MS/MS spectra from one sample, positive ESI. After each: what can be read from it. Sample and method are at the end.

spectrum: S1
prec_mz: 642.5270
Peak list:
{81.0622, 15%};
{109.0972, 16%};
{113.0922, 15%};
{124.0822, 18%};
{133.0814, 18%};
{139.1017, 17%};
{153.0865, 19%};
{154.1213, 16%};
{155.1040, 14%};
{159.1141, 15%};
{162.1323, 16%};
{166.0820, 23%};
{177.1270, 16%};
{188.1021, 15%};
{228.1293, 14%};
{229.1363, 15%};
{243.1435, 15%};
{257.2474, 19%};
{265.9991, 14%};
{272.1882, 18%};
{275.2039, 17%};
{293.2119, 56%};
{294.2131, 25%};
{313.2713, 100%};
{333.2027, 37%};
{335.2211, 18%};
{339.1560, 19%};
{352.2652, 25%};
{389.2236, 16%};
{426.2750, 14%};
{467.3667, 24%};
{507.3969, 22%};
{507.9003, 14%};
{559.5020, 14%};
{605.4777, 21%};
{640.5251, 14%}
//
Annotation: Best ion formula, uncertain: C37H72NO7+. The call may need more than this one scan. Much of the strong signal is not assigned to this ion. Eluted at 10.6 min.

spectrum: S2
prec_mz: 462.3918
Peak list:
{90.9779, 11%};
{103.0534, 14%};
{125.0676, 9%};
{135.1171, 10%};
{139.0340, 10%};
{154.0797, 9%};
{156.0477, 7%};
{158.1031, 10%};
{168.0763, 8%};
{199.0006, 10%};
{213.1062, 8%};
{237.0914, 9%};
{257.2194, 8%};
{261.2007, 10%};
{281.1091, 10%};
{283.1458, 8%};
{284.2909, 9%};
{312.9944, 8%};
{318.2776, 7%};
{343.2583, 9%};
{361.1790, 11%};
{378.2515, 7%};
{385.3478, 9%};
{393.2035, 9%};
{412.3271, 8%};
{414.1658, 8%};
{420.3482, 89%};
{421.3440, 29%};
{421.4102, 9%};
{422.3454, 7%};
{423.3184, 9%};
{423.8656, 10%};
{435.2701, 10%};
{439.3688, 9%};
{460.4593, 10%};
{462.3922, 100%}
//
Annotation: Ion formula C27H53NNaO3+; adduct and structure open. Another ion of the same compound would help confirm this. Eluted at 10.5 min.

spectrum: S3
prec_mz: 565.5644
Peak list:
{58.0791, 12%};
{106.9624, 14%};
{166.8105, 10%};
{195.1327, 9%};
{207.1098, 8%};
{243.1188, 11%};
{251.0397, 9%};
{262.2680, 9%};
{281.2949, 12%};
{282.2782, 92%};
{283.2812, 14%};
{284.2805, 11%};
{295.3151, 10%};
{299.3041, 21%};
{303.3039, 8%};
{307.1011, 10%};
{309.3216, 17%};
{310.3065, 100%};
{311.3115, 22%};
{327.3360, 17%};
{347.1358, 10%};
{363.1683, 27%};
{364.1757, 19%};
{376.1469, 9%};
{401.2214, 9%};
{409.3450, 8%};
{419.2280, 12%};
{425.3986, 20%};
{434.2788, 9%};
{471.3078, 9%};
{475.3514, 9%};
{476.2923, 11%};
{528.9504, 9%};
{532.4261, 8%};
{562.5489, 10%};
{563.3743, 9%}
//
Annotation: Best ion formula, uncertain: C36H73N2O2+. Much of the strong signal is not assigned to this ion. Eluted at 10.4 min.

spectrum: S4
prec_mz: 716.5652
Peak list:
{81.0622, 12%};
{121.0649, 11%} <C8H9O+>;
{121.0955, 9%};
{123.1098, 9%};
{175.0275, 10%};
{184.0706, 26%};
{237.1461, 9%} <C14H21O3+>;
{247.2493, 16%};
{252.2316, 9%} <C16H30NO+>;
{252.2647, 34%};
{253.2745, 15%};
{264.2666, 100%} <C18H34N+>;
{265.2675, 29%};
{266.2704, 12%};
{272.2498, 19%};
{279.1024, 10%};
{282.2807, 15%};
{319.1926, 10%};
{326.1411, 10%} <C12H24NO9+>;
{339.2953, 10%};
{353.1016, 10%};
{400.2224, 13%};
{451.3274, 11%} <C23H47O8+>;
{506.4945, 35%} <C33H64NO2+>;
{506.5440, 12%};
{518.4917, 57%} <C34H64NO2+>;
{519.5031, 25%};
{520.5104, 16%} <C34H66NO2+>;
{536.5077, 36%};
{537.5031, 25%} <C38H65O+>;
{538.5110, 10%};
{575.4969, 13%} <C37H67O4+>;
{577.5266, 10%};
{698.5457, 18%};
{698.5809, 12%};
{714.4865, 15%}
//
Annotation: Tentatively the lipid HexCer 34:1;O3 (C40H77NO9, [M+H]+). (p = 0.65). Eluted at 10.6 min.

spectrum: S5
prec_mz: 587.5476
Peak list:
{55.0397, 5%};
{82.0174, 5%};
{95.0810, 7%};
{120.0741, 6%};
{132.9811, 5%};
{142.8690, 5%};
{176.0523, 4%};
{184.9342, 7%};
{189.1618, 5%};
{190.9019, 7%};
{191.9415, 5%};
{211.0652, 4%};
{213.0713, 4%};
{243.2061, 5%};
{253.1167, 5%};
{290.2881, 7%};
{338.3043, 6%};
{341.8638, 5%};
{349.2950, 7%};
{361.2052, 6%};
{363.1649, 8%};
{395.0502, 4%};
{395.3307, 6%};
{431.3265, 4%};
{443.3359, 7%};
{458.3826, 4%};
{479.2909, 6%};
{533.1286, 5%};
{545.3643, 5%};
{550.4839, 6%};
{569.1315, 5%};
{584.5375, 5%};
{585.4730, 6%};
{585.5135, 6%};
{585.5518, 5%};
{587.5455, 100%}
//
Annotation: Ion formula C36H72N2NaO2+; adduct and structure open. Another ion of the same compound would help confirm this. Eluted at 10.5 min.

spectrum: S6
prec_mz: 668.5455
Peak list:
{109.0925, 33%};
{119.0849, 25%} <C9H11+>;
{157.1096, 18%};
{165.0948, 21%};
{168.0864, 22%} <C5H14NO5+>;
{173.1104, 20%};
{178.1340, 23%};
{195.1355, 20%};
{227.1286, 19%} <C12H19O4+>;
{230.1668, 23%};
{253.1418, 19%} <C14H21O4+>;
{265.2532, 25%} <C18H33O+>;
{275.2042, 19%};
{281.2287, 23%};
{282.2798, 24%} <C18H36NO+>;
{289.1611, 22%} <C14H25O6+>;
{293.2101, 100%} <C18H29O3+>;
{294.2141, 59%};
{299.1329, 26%};
{333.2017, 57%};
{334.1991, 23%} <C19H28NO4+>;
{339.2869, 78%} <C21H39O3+>;
{341.3000, 19%};
{351.2580, 18%};
{371.2437, 20%} <C20H35O6+>;
{392.2496, 19%};
{397.2615, 19%};
{493.3922, 33%};
{494.3909, 24%};
{509.3938, 34%};
{533.3882, 18%};
{537.5296, 19%};
{560.2599, 18%};
{629.7776, 18%};
{631.4882, 35%};
{632.4967, 33%}
//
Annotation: Best ion formula, uncertain: C39H74NO7+. The call may need more than this one scan. (p = 0.61). Eluted at 10.6 min.

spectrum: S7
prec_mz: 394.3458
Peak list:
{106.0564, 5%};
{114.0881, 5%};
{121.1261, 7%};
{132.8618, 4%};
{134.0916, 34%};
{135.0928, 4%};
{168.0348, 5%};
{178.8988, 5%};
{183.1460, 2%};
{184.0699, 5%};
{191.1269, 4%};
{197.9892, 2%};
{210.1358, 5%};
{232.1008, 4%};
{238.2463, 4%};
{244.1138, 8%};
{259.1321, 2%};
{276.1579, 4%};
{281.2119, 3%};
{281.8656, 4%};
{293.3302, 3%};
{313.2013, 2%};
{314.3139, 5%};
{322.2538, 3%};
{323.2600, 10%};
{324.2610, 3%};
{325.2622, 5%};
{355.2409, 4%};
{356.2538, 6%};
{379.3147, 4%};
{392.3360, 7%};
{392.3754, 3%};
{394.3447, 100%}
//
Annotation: Ion formula C28H44N+; adduct and structure open. This scan alone may not settle the call. Eluted at 10.6 min.

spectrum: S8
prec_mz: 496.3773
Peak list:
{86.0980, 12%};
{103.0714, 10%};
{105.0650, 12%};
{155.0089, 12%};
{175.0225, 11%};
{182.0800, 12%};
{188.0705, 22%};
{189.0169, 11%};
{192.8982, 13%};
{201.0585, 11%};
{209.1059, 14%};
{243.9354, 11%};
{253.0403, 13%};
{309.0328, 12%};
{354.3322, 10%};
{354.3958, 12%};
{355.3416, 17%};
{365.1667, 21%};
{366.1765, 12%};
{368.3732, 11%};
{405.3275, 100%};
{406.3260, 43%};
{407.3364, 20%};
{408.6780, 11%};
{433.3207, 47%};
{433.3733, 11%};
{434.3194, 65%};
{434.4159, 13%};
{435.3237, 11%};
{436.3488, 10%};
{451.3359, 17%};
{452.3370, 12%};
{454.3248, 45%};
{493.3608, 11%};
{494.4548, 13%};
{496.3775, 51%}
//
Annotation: Best ion formula, uncertain: C30H51NNaO3+. Another ion of the same compound would help confirm this. Eluted at 10.4 min.

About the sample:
Organism listed for the study: Homo sapiens
MS platform: maXis
Preparation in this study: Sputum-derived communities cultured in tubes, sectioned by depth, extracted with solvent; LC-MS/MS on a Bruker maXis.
Sample metadata: treatment: tobramycin; material: sputum culture section
Study: 3D WinCF Tubes
Accession: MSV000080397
